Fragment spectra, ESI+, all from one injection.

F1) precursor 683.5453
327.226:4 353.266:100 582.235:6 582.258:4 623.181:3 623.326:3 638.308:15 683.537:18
Best ion formula, uncertain: C38H76NaO8+. Confidence 0.81. Elutes at 165 s.
Assigned peaks: 353.266 C19H38NaO4+; 683.537 C38H76NaO8+ (precursor)

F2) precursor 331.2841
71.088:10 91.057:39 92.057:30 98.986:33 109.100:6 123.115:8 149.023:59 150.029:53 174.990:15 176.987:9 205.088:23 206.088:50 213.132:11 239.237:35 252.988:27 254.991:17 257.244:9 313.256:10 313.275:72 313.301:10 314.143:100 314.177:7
The ion is C19H39O4+. Elutes at 166 s.

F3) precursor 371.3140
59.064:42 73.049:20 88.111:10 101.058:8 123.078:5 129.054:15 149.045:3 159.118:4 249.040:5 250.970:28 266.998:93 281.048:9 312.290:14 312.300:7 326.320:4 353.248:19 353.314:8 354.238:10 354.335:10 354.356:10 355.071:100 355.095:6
Likely siloxane background ion. Confidence 0.95. Elutes at 174 s.

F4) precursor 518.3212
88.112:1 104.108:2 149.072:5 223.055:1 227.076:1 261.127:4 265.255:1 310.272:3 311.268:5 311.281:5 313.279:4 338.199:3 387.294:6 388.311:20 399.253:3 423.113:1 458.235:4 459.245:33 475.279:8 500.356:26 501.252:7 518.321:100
Best ion formula, uncertain: C24H50NNaO7P+. Elutes at 182 s.

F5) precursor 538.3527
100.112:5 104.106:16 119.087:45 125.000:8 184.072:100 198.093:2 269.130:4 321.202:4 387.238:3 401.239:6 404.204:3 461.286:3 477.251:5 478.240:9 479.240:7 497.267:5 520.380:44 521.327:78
Neutral losses: NH3 to 521.327. Small ions: 119.087 C9H11+. Elutes at 165 s.

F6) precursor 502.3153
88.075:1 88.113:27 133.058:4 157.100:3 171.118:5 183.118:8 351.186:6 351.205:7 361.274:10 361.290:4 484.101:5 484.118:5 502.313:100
Small ions: 171.118 C13H15+, 88.113 C5H14N+, 88.075 C4H10NO+. Elutes at 178 s.

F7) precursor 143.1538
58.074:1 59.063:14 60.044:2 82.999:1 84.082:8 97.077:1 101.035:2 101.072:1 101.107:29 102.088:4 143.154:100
Ion C8H19N2+, likely [M+H]+ of C8H18N2; structure open. Likely class: Organonitrogen compounds. Confidence 0.87. Elutes at 176 s.
Assigned peaks: 84.082 C5H10N+ (loss of C3H9N); 101.107 C5H13N2+ (loss of C3H6); 143.154 C8H19N2+ (precursor)
Possible structures for C8H18N2 [M+H]+ (probability): N,N'-di(propan-2-yl)ethene-1,2-diamine, CC(C)NC=CNC(C)C, p=6%; N,N'-di(propan-2-yl)ethanimidamide, CC(=NC(C)C)NC(C)C, p=6%; not listed, p=88%

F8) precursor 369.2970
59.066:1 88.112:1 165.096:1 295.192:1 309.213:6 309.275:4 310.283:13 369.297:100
The ion is C20H42NaO4+. This ion alone may not settle the call. Elutes at 164 s.

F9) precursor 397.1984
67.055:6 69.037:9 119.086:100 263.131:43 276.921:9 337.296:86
Small ions: 119.086 C9H11+, 67.055 C5H7+. Elutes at 164 s.

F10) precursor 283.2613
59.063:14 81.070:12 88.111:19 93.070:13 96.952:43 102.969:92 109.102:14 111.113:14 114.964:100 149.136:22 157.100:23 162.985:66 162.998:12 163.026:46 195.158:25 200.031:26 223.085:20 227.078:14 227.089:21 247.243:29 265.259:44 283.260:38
Best ion formula, uncertain: C18H35O2+. A better scan would help confirm this. Elutes at 177 s.

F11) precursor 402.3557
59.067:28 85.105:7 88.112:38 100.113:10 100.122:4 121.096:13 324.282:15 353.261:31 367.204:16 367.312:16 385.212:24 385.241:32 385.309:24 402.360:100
Best ion formula, uncertain: C23H48NO4+. A better scan would help confirm this. Elutes at 169 s.

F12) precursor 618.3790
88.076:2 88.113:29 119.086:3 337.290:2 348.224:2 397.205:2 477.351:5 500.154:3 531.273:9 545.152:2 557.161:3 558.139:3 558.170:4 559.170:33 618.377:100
Small ions: 119.086 C9H11+, 88.113 C5H14N+, 88.076 C4H10NO+. Elutes at 162 s.

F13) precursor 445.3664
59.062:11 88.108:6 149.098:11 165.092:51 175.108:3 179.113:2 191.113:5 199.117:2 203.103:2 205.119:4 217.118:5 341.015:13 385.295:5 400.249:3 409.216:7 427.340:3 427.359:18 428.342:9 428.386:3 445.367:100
Best ion formula, uncertain: C29H49O3+. Confidence 0.79. Elutes at 175 s.
Assigned peaks: 165.092 C10H13O2+; 427.359 C29H47O2+ (loss of H2O); 445.367 C29H49O3+ (precursor)
Possible structures for C29H48O3 [M+H]+ (probability): Cc1c(C)c2c(c(C)c1O)CC(=O)C(C)(CCCC(C)CCCC(C)CCCC(C)C)O2, p=13%; not listed, p=87%

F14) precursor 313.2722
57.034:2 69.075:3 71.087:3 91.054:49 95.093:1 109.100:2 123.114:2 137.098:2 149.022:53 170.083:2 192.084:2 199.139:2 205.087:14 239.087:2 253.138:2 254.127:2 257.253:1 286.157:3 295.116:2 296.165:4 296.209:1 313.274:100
Small ions: 91.054 C7H7+, 71.087 C5H11+. Commonly read as 91.054 (benzyl or tropylium), though other structures fit. Elutes at 163 s.

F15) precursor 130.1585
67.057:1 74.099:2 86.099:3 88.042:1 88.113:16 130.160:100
Small ions: 88.113 C5H14N+. Candidate ion formulas, none certain: C8H20N+ 0.34. Elutes at 186 s.

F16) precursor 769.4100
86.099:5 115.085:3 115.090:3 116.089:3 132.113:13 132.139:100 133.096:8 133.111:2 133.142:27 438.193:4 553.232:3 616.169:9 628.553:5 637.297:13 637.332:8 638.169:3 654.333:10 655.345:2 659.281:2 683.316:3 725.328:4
Small ions: 132.139 C7H18NO+, 132.113 C5H14N3O+. Elutes at 160 s.

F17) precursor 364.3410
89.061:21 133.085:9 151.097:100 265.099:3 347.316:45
Likely 2-[2-(2-tetradecoxyethoxy)ethoxy]ethanol, CCCCCCCCCCCCCCOCCOCCOCCO or a close isomer (C20H42O4, [M+NH4]+). Likely class: Organooxygen compounds. Confidence 0.72. Elutes at 164 s.
Assigned peaks: 151.097 C6H15O4+; 347.316 C20H43O4+ (loss of NH3)
Possible structures for C20H42O4 [M+NH4]+ (probability): 2-[2-(2-tetradecoxyethoxy)ethoxy]ethanol, CCCCCCCCCCCCCCOCCOCCOCCO, p=72%; not listed, p=28%

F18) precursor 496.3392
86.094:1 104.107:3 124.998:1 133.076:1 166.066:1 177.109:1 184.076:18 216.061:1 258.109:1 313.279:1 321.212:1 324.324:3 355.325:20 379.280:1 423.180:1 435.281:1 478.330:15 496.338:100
The ion is C24H51NO7P+. Likely class: Glycerophospholipids. A better scan would help confirm this. Confidence 0.96. Elutes at 178 s.
Assigned peaks: 104.107 C5H14NO+; 184.076 C12H10NO+; 258.109 C8H21NO6P+; 478.330 C24H49NO6P+ (loss of H2O); 496.338 C24H51NO7P+ (precursor)

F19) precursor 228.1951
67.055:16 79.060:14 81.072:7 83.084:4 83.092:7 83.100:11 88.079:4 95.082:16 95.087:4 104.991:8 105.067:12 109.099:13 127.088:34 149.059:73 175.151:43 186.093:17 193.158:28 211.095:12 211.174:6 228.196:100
Best ion formula, uncertain: C13H26NO2+. A better scan would help confirm this. Some main peaks are unassigned, so the spectrum may be mixed. Elutes at 163 s.

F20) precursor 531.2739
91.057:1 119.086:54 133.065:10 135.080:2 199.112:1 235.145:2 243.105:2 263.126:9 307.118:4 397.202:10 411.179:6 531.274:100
Small ions: 119.086 C9H11+. Candidate ion formulas, none certain: C28H44NaO6S+ 0.16. Elutes at 179 s.

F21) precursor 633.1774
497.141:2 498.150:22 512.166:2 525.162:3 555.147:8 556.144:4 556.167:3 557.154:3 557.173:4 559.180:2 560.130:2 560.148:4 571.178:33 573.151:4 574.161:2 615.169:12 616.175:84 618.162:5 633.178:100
Neutral losses: H2O to 615.169. Candidate ion formulas, none certain: C37H30ClN2O6+ 0.11. Elutes at 170 s.

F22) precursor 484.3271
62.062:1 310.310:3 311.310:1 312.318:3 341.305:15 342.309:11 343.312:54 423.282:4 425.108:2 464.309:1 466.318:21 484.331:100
Neutral losses: H2O to 466.318, C2H8NO4P to 343.312. Elutes at 153 s.

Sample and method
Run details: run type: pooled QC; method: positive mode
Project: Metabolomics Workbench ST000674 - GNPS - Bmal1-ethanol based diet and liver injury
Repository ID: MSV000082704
